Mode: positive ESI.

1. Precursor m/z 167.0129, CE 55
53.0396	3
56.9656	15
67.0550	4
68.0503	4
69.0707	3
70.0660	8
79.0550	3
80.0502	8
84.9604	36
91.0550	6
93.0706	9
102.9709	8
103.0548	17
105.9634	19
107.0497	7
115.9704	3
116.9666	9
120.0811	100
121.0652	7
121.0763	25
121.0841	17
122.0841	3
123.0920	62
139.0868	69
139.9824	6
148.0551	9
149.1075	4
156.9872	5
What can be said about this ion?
Unknown. tR 182 s.

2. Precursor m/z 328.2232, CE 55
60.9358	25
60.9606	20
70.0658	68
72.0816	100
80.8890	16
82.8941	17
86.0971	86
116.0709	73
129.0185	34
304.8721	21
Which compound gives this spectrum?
C16H30N3O4+; most likely C16H29N3O4 as [M+H]+. No structure assigned. (p = 0.74). tR 183 s.
Peak formulas, by exact mass: 70.0658: C4H8N+; 72.0816: C4H10N+; 86.0971: C5H12N+; 116.0709: C5H10NO2+; 129.0185: C5H5O4+ (loss of C11H25N3)
Candidates for C16H29N3O4 [M+H]+, with the chance of each: Leu-Val-Pro, CC(C)CC(N)C(=O)NC(C(=O)N1CCCC1C(=O)O)C(C)C: 20%; Ile-Val-Pro, CCC(C)C(N)C(=O)NC(C(=O)N1CCCC1C(=O)O)C(C)C: 18%; Val-Ile-Pro, CCC(C)C(NC(=O)C(N)C(C)C)C(=O)N1CCCC1C(=O)O: 15%; Val-Leu-Pro, CC(C)CC(NC(=O)C(N)C(C)C)C(=O)N1CCCC1C(=O)O: 12%; CCCC(NC(=O)C(N)CC(C)C)C(=O)N1CCCC1C(=O)O (in silico): 3%; something else: 32%

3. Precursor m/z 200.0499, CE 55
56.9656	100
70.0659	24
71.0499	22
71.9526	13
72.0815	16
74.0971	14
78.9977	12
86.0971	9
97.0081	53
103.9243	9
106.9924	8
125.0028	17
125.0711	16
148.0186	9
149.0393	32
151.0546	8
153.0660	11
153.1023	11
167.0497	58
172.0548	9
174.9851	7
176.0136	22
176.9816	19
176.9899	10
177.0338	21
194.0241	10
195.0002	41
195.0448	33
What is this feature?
By mass alone: 153.0660 C7H9N2O2+, 125.0711 C6H9N2O+, 71.0499 C4H7O+, 70.0659 C4H8N+. The spectrum may be mixed. tR 183 s.

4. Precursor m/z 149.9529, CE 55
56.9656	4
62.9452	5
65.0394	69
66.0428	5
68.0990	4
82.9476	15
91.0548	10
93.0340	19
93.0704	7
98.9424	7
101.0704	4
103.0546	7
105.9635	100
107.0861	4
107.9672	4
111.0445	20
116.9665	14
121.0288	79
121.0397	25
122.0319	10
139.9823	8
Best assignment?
Precursor loses CO2 to 105.9635. tR 184 s.

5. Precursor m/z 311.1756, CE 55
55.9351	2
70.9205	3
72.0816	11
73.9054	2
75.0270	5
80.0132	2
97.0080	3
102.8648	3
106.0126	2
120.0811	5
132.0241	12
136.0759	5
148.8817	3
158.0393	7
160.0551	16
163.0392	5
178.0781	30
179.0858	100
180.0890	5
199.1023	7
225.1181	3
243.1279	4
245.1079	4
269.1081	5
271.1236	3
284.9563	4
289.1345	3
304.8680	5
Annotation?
[M+H]+ of C19H22N2O2; best candidate, uncertain: NCCCCNC(=O)OCC1c2ccccc2-c2ccccc21. Likely class: Fluorenes. (p = 0.62). tR 186 s.
Peak formulas, by exact mass: 72.0816: C4H10N+; 120.0811: C8H10N+ (loss of C11H13NO2); 136.0759: C8H10NO+ (loss of C11H13NO); 178.0781: C14H10+•; 179.0858: C14H11+ (loss of C5H12N2O2); 245.1079: C17H13N2+ (loss of C2H10O2)
Candidates for C19H22N2O2 [M+H]+, with the chance of each: NCCCCNC(=O)OCC1c2ccccc2-c2ccccc21: 62%; something else: 38%

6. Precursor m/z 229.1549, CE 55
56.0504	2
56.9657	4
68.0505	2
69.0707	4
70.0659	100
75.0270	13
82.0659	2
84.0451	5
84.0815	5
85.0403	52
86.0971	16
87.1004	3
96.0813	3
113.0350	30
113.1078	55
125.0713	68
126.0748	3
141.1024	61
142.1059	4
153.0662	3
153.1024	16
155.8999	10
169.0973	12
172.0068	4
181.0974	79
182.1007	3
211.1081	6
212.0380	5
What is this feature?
Ion formula probably C11H21N2O3+. (p = 0.81) The spectrum may be mixed. tR 187 s.
Peak formulas, by exact mass: 69.0707: C5H9+ (loss of C6H12N2O3); 70.0659: C4H8N+ (loss of C7H13NO3); 84.0451: C4H6NO+ (loss of C7H15NO2); 84.0815: C5H10N+ (loss of C6H11NO3); 85.0403: C3H5N2O+ (loss of C8H16O2); 86.0971: C5H12N+ (loss of C6H9NO3); 113.0350: C4H5N2O2+ (loss of C7H16O); 113.1078: C6H13N2+ (loss of C5H8O3); 125.0713: C6H9N2O+ (loss of C5H12O2); 141.1024: C7H13N2O+ (loss of C4H8O2); 153.1024: C8H13N2O+ (loss of C3H8O2); 169.0973: C8H13N2O2+ (loss of C3H8O); 181.0974: C9H13N2O2+ (loss of C2H8O)

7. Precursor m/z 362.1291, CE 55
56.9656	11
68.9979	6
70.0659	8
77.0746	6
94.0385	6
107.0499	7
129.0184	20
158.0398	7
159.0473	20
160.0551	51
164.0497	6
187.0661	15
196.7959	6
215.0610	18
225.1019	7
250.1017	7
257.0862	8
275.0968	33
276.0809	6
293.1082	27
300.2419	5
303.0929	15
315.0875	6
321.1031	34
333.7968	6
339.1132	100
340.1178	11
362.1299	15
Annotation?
By mass alone: 107.0499 C7H7O+, 70.0659 C4H8N+. tR 189 s.

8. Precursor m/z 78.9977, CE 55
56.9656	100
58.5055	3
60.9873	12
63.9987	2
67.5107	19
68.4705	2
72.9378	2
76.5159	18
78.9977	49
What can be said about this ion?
Likely inorganic or metal-containing ion. (p = 0.80). tR 189 s.

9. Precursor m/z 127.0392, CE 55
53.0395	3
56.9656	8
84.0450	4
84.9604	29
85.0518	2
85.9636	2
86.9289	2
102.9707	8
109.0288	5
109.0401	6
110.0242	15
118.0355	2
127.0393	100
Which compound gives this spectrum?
Ion formula probably C6H7O3+. This spectrum alone may not be enough to confirm it. tR 190 s.

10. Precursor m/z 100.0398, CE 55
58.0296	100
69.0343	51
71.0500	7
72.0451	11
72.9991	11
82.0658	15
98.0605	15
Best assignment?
Ion formula probably C4H6NO2+. (p = 0.63) The spectrum may be mixed. tR 191 s.
Peak formulas, by exact mass: 58.0296: C2H4NO+ (loss of C2H2O); 72.0451: C3H6NO+ (loss of CO)

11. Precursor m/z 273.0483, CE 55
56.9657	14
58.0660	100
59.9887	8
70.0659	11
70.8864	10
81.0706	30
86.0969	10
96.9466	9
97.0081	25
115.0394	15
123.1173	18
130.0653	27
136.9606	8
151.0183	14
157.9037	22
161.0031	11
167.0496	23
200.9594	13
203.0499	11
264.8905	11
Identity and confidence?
By mass alone: 115.0394 C5H7O3+, 70.0659 C4H8N+. tR 192 s.

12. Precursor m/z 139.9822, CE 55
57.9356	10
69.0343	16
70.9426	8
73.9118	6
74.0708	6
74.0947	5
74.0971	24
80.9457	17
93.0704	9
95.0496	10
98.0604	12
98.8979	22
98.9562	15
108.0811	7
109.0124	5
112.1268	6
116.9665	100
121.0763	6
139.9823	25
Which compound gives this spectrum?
Likely inorganic or metal-containing ion. (p = 0.80) The spectrum may be mixed. tR 192 s.

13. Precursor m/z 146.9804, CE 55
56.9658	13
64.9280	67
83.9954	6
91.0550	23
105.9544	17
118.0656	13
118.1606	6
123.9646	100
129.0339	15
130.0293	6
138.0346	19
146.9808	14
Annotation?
Likely inorganic or metal-containing ion. (p = 0.80). tR 194 s.

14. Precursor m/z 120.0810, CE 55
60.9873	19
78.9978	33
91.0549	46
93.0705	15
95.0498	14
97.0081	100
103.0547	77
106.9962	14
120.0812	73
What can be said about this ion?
The ion is C8H10N+. Possibly formed in the source. The spectrum may be mixed. tR 194 s.

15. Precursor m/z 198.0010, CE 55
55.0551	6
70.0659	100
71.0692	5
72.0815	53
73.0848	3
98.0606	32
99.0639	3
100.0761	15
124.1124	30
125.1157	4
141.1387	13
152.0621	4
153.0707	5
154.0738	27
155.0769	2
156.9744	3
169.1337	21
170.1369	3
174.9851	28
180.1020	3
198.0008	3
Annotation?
Unassigned. The spectrum may be mixed. tR 194 s.

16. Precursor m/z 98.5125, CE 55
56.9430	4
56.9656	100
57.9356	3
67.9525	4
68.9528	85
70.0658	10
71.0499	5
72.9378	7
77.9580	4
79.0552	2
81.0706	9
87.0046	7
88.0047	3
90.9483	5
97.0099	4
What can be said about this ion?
Unassigned. The spectrum may be mixed. tR 194 s.

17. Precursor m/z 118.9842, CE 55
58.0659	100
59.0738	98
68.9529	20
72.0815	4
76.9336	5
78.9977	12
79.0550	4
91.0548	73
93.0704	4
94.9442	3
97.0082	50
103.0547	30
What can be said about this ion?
Unassigned. tR 195 s.

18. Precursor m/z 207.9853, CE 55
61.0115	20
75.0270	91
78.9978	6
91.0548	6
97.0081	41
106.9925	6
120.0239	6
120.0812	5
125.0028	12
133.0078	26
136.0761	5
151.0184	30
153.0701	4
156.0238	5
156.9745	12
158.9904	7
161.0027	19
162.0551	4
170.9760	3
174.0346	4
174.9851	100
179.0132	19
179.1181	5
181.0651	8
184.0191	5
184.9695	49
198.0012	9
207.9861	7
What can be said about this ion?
Likely inorganic or metal-containing ion. This scan alone may not settle the call. (p = 0.78). tR 196 s.

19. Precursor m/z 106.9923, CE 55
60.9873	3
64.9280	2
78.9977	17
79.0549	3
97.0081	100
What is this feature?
Probably not a sample metabolite as such: aluminium adduct ion, AlCH4O4+. (p = 0.80). tR 196 s.

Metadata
Sample origin: Bacteroides thetaiotaomicron
Mass spectrometer: Thermo Q-Exactive HF
Sample: material: microbial cells; strain: ATCC 29148; time: 24 h; method: Fmoc-derivatization-LC-HRMS; treatment: 13C-labelled inulin tracer
Data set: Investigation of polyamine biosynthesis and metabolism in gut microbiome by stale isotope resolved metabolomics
